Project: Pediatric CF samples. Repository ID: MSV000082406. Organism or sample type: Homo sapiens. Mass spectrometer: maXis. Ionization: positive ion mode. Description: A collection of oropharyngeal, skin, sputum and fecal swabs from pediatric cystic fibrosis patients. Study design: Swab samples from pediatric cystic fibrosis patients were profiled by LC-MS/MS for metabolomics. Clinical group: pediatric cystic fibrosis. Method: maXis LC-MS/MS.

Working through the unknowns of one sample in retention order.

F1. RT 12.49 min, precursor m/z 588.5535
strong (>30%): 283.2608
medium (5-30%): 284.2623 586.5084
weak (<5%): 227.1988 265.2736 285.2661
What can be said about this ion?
Tentative composition C35H74NO5+. This scan alone may not settle the call.

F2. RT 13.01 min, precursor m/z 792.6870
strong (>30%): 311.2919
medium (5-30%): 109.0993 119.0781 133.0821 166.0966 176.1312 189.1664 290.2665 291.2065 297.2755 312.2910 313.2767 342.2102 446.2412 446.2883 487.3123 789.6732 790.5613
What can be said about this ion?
By mass alone: 166.0966 C8H12N3O+.

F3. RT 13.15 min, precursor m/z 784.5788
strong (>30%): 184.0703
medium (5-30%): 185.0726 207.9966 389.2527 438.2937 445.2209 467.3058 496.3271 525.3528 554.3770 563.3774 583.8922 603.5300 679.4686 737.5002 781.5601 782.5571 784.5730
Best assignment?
Tentative composition C44H83NO8P+.

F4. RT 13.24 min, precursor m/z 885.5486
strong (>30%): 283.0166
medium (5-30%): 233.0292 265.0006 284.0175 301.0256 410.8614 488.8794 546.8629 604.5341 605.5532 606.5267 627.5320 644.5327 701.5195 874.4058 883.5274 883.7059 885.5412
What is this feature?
Tentative composition C55H73N4O6+.

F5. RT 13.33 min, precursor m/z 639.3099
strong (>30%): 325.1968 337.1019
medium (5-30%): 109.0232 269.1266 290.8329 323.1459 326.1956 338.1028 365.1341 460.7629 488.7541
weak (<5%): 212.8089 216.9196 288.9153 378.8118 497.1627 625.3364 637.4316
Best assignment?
Tentative formulas, best first: C31H47N2O12+, score 0.13.
